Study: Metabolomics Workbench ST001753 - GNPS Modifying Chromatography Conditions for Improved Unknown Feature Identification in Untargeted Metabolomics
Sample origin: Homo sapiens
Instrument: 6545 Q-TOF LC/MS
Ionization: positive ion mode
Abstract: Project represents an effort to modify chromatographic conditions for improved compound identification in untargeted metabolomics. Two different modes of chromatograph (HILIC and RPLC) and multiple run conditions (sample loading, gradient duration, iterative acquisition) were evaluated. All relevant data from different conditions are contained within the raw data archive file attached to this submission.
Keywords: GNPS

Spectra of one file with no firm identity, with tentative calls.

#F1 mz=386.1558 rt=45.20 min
45.045 <17%>
56.049 <4%>
57.033 <3%>
58.064 <4%>
104.107 <75%> (C5H14NO+)
105.109 <4%>
124.085 <4%>
141.053 <4%>
184.072 <100%> (C5H15NO4P+)
185.072 <5%>
309.076 <5%> (C11H18O8P+ (loss of C3H11NO))
386.154 <21%> (C14H29NO9P+ precursor)
Call: A weak lead: LPC 6:1;O2, C14H28NO9P, [M+H]+.

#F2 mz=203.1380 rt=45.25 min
60.044 <11%> (C2H6NO+)
70.063 <5%>
74.025 <11%> (C2H4NO2+)
84.080 <100%> (C5H10N+)
85.062 <3%>
98.097 <62%> (C6H12N+)
115.054 <4%>
116.107 <11%> (C6H14NO+ (loss of C3H5NO2))
121.077 <14%> (C7H9N2+ (loss of C2H10O3))
125.107 <6%> (C7H13N2+ (loss of C2H6O3))
130.086 <49%> (C6H12NO2+ (loss of C3H7NO))
143.117 <14%> (C7H15N2O+ (loss of C2H4O2))
Call: Likely N2-acetyl,N6-methyllysine, CNCCCCC(NC(C)=O)C(=O)O (C9H18N2O3, [M+H]+).
Candidates for C9H18N2O3 [M+H]+, with the chance of each: N2-acetyl,N6-methyllysine, CNCCCCC(NC(C)=O)C(=O)O (0.71) | something else (0.29)

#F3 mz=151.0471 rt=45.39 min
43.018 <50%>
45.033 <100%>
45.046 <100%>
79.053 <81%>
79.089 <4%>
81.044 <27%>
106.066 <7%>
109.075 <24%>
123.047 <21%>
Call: Fragments with one fitting formula: 45.033 C2H5O+, 43.018 C2H3O+. Formula: undetermined. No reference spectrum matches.

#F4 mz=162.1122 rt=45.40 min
41.040 <4%>
43.018 <61%> (C2H3O+)
57.032 <7%> (C3H5O+)
60.044 <5%> (C2H6NO+)
85.026 <34%>
103.039 <100%> (C4H7O3+ (*CC(O)CC(=O)O))
120.078 <9%>
146.092 <24%>
147.073 <9%>
162.112 <52%> (C7H16NO3+ precursor)
Call: Likely Carnitine, C[N+](C)(C)CC(O)CC(=O)O (C7H16NO3, [M]+). Likely class: Organonitrogen compounds.
Candidates for C7H16NO3 [M]+, with the chance of each: Carnitine, C[N+](C)(C)CC(O)CC(=O)O (0.88) | something else (0.12)

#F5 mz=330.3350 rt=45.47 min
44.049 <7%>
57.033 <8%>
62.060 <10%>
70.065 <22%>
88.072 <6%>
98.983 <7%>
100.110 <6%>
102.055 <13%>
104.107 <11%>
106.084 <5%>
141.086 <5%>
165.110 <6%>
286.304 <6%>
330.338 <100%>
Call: Ion formula probably C20H44NO2+.

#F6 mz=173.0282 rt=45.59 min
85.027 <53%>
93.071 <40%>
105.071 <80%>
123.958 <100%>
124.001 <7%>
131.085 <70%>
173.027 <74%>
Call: Precursor loses SO3 to 93.071. Fragments with one fitting formula: 93.071 C7H9+. Formula: undetermined. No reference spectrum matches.

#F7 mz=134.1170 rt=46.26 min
44.049 <12%> (C2H6N+ (loss of C4H10O2))
45.034 <16%> (C2H5O+ (loss of C4H11NO))
64.926 <9%>
70.064 <11%> (C4H8N+ (loss of C2H8O2))
86.097 <100%> (C5H12N+ (loss of CH4O2))
107.048 <8%>
107.062 <20%>
Call: Likely formula C6H15NO2 ([M+H]+, ion C6H16NO2+).

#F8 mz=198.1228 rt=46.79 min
43.054 <4%> (C3H7+)
60.081 <27%> (C3H10N+ protonated trimethylamine)
68.049 <19%> (C4H6N+)
93.070 <11%> (C7H9+)
95.059 <100%> (C5H7N2+)
95.129 <5%>
95.877 <3%>
107.086 <14%> (C8H11+ (loss of CH5N3O2))
123.079 <10%>
154.131 <9%>
182.081 <12%>
Call: Likely Hercynine, C[N+](C)(C)C(Cc1cnc[nH]1)C(=O)[O-] (C9H15N3O2, [M+H]+).
Candidates for C9H15N3O2 [M+H]+, with the chance of each: Hercynine, C[N+](C)(C)C(Cc1cnc[nH]1)C(=O)[O-] (0.77) | something else (0.23)

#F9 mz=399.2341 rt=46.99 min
41.038 <6%> (C3H5+)
43.019 <4%> (C2H3O+)
45.045 <9%>
70.063 <5%> (C4H8N+)
116.065 <5%>
130.096 <7%> (C5H12N3O+)
158.064 <5%>
158.091 <16%>
175.118 <13%> (C6H15N4O2+)
194.959 <5%>
197.132 <13%>
226.120 <4%>
337.234 <5%> (C16H29N6O2+ (loss of CH2O3))
399.234 <100%> (C17H31N6O5+ precursor)
Call: Likely formula C17H30N6O5 ([M+H]+, ion C17H31N6O5+).
Candidates for C17H30N6O5 [M+H]+, with the chance of each: CC(C)CC(NC(=O)C1CCC(=O)N1)C(=O)NC(CCCN=C(N)N)C(=O)O (0.07) | Pyroglutamylisoleucylarginine, CCC(C)C(NC(=O)C1CCC(=O)N1)C(=O)NC(CCCN=C(N)N)C(=O)O (0.03) | something else (0.90)

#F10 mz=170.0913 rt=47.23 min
56.050 <3%>
58.067 <3%>
82.066 <10%> (C5H8N+ (loss of C2H4N2O2))
83.061 <28%> (C4H7N2+ (*c1cn(C)cn1))
96.069 <16%>
97.076 <6%> (C5H9N2+ (*Cc1cn(C)cn1))
109.076 <17%> (C6H9N2+ (loss of CH3NO2))
124.087 <100%> (C6H10N3+ (loss of CH2O2))
135.055 <5%> (C7H7N2O+ (loss of H2O + NH3))
Call: Likely 1-Methyl-L-histidine, Cn1cnc(CC(N)C(=O)O)c1 (C7H11N3O2, [M+H]+). Likely class: Carboxylic acids and derivatives.
Candidates for C7H11N3O2 [M+H]+, with the chance of each: 1-Methyl-L-histidine, Cn1cnc(CC(N)C(=O)O)c1 (0.86) | something else (0.14)

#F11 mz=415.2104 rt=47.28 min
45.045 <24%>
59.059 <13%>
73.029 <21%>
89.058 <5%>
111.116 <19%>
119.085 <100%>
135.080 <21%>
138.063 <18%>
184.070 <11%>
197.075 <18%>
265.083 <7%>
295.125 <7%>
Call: Fragments with one fitting formula: 111.116 C8H15+, 73.029 C3H5O2+, 59.059 C2H7N2+. Formula: undetermined. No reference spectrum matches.

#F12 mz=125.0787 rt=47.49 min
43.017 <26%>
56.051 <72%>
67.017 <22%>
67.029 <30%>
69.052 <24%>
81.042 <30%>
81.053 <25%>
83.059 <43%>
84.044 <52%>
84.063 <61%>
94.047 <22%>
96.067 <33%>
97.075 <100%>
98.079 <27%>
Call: Formula: undetermined. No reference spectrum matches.

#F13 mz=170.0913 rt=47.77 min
56.050 <4%>
68.050 <5%> (C4H6N+)
83.061 <29%> (C4H7N2+ (*c1cn(C)cn1))
96.068 <10%>
97.076 <6%> (C5H9N2+ (*Cc1cn(C)cn1))
109.076 <17%> (C6H9N2+ (loss of CH3NO2))
124.087 <100%> (C6H10N3+ (loss of CH2O2))
Call: Likely 1-Methyl-L-histidine, Cn1cnc(CC(N)C(=O)O)c1 (C7H11N3O2, [M+H]+).
Candidates for C7H11N3O2 [M+H]+, with the chance of each: 1-Methyl-L-histidine, Cn1cnc(CC(N)C(=O)O)c1 (0.88) | something else (0.12)

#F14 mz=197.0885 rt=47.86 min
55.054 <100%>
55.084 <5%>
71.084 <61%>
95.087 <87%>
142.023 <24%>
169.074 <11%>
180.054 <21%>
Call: Fragments with one fitting formula: 71.084 C5H11+, 55.054 C4H7+. Formula: undetermined. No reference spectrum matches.

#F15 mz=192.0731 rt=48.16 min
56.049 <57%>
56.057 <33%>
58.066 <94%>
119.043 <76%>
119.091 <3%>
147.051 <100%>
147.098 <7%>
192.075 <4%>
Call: Fragments with one fitting formula: 56.049 C3H6N+. Formula: undetermined. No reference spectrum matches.

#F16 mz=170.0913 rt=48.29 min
56.050 <5%> (C3H6N+)
68.050 <4%>
81.045 <4%>
83.061 <26%> (C4H7N2+ (*c1cn(C)cn1))
96.068 <18%>
97.076 <6%> (C5H9N2+ (*Cc1cn(C)cn1))
109.076 <18%> (C6H9N2+ (loss of CH3NO2))
124.087 <100%> (C6H10N3+ (loss of CH2O2))
Call: Likely 1-Methyl-L-histidine, Cn1cnc(CC(N)C(=O)O)c1 (C7H11N3O2, [M+H]+). Likely class: Carboxylic acids and derivatives.
Candidates for C7H11N3O2 [M+H]+, with the chance of each: 1-Methyl-L-histidine, Cn1cnc(CC(N)C(=O)O)c1 (0.88) | something else (0.12)

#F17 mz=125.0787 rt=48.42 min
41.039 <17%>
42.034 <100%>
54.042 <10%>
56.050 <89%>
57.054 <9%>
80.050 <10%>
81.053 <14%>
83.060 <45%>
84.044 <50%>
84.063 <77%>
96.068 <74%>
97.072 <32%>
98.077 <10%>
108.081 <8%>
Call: Fragments with one fitting formula: 56.050 C3H6N+, 42.034 C2H4N+. Formula: undetermined. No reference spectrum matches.

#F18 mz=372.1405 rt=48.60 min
45.034 <5%> (C2H5O+)
45.045 <9%>
71.072 <9%>
95.044 <5%>
98.980 <6%>
104.107 <100%> (C5H14NO+)
115.038 <4%> (C5H7O3+)
123.078 <4%>
125.000 <4%> (C2H6O4P+)
133.083 <4%>
184.072 <93%> (C5H15NO4P+)
185.075 <4%>
189.077 <7%> (C8H13O5+)
372.143 <14%> (C13H27NO9P+ precursor)
Call: Likely formula C13H26NO9P ([M+H]+, ion C13H27NO9P+).

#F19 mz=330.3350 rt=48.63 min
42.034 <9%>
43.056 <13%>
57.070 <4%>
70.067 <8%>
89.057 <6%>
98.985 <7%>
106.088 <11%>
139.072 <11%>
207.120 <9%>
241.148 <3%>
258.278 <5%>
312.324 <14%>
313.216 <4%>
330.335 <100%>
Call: Ion formula C20H44NO2+; adduct and structure open.

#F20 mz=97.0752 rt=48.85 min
41.039 <15%> (C3H5+ (loss of C2H4N2))
42.034 <36%> (C2H4N+ (loss of C3H5N))
43.018 <36%>
43.031 <18%>
53.037 <11%>
55.018 <11%>
56.050 <100%> (C3H6N+ (loss of C2H3N))
56.075 <5%>
68.049 <8%> (C4H6N+ (loss of CH3N))
69.045 <37%> (C3H5N2+ (loss of C2H4))
70.064 <9%> (C4H8N+ (loss of HCN))
80.047 <3%>
81.044 <39%> (C4H5N2+ (loss of CH4))
97.076 <64%> (C5H9N2+ precursor)
Call: Ion formula C5H9N2+; adduct and structure open. A better scan would help confirm this.

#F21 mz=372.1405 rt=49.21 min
42.034 <14%> (C2H4N+)
43.019 <8%> (C2H3O+)
45.032 <15%> (C2H5O+)
73.028 <8%> (C3H5O2+)
86.095 <14%> (C5H12N+)
89.059 <12%> (C4H9O2+)
98.983 <17%> (H4O4P+)
104.107 <100%> (C5H14NO+)
111.045 <12%> (C6H7O2+)
184.072 <93%> (C5H15NO4P+)
189.073 <21%>
354.132 <9%> (C13H25NO8P+ (loss of H2O))
354.329 <10%>
372.139 <45%> (C13H27NO9P+ precursor)
Call: Likely formula C13H26NO9P ([M+H]+, ion C13H27NO9P+).

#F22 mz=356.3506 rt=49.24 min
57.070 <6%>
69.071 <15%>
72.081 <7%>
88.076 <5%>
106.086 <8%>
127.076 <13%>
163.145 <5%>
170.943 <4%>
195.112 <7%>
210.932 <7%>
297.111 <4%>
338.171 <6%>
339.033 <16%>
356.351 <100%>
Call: Fragments with one fitting formula: 106.086 C4H12NO2+, 88.076 C4H10NO+, 72.081 C4H10N+, 69.071 C5H9+, 57.070 C4H9+. Formula: undetermined. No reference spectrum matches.

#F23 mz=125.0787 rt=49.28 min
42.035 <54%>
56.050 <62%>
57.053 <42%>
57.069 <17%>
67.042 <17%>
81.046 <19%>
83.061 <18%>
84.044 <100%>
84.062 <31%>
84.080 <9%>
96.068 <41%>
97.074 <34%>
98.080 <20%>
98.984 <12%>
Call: Fragments with one fitting formula: 57.069 C4H9+, 56.050 C3H6N+. Formula: undetermined. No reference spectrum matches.

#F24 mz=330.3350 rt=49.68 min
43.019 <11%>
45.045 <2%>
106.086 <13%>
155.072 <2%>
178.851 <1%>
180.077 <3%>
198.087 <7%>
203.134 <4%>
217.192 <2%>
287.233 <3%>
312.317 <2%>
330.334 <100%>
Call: Ion formula probably C20H44NO2+.

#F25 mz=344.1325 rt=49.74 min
45.034 <100%> (C2H5O+)
45.045 <95%>
89.060 <44%> (C4H9O2+)
119.053 <10%>
133.086 <26%> (C6H13O3+)
139.073 <11%>
144.065 <28%> (C6H10NO3+)
148.076 <21%> (C9H10NO+)
165.052 <22%>
177.109 <12%>
214.085 <17%> (C13H12NO2+)
280.114 <17%>
308.115 <40%> (C15H18NO6+ (loss of 2 H2O))
326.124 <13%> (C15H20NO7+ (loss of H2O))
Call: [M+H]+ of C15H21NO8; a weak lead is N-Fructosyl tyrosine, O=C(O)C(Cc1ccc(O)cc1)NCC1(O)OC(CO)C(O)C1O or something close to it.
Candidates for C15H21NO8 [M+H]+, with the chance of each: N-Fructosyl tyrosine, O=C(O)C(Cc1ccc(O)cc1)NCC1(O)OC(CO)C(O)C1O (0.07) | N-(1-deoxy-fructopyranos-1-yl)-tyrosine betaine, O=C(O)C(Cc1ccc(O)cc1)NCC1(O)OCC(O)C(O)C1O (0.07) | something else (0.86)

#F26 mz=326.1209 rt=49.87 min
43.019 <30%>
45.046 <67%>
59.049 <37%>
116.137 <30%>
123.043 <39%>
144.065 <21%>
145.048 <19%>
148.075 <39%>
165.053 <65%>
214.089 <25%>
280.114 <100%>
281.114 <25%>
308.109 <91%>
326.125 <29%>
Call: Precursor loses H2O to 308.109, CH2O2 to 280.114, C8H13NO5 to 123.043. Fragments with one fitting formula: 59.049 C3H7O+, 43.019 C2H3O+. Formula: undetermined. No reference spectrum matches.

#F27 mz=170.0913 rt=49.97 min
41.039 <10%> (C3H5+)
52.947 <5%>
56.051 <16%> (C3H6N+)
58.064 <5%> (C3H8N+)
68.049 <6%> (C4H6N+)
81.044 <4%>
83.060 <17%> (C4H7N2+ (*c1cn(C)cn1))
83.086 <4%> (C6H11+ (loss of CHN3O2))
96.068 <22%>
97.076 <5%> (C5H9N2+ (*Cc1cn(C)cn1))
109.075 <29%> (C6H9N2+ (loss of CH3NO2))
124.086 <100%> (C6H10N3+ (loss of CH2O2))
150.032 <3%>
152.081 <8%> (C7H10N3O+ (loss of H2O))
Call: Likely 1-Methyl-L-histidine, Cn1cnc(CC(N)C(=O)O)c1 (C7H11N3O2, [M+H]+). Likely class: Carboxylic acids and derivatives.
Candidates for C7H11N3O2 [M+H]+, with the chance of each: 1-Methyl-L-histidine, Cn1cnc(CC(N)C(=O)O)c1 (0.87) | something else (0.13)

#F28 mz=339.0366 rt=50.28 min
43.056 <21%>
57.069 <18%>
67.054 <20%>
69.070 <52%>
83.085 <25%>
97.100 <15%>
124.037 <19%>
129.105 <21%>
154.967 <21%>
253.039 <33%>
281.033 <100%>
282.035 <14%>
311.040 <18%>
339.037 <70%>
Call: Precursor loses CO to 311.040, C3H2O3 to 253.039. Fragments with one fitting formula: 97.100 C7H13+, 83.085 C6H11+, 69.070 C5H9+, 67.054 C5H7+, 57.069 C4H9+. Formula: undetermined. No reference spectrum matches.

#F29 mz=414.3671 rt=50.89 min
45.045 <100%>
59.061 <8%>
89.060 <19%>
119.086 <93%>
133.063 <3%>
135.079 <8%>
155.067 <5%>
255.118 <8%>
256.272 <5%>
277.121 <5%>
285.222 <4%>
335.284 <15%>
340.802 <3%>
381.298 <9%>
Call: Candidate ion formulas, none certain: C23H48N3O3+ (score 0.55, explains 69%). Top candidate: [M+H]+ of C23H47N3O3. Under C23H48N3O3+: fragments: 119.086 C9H11+, 59.061 C2H7N2+. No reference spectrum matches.
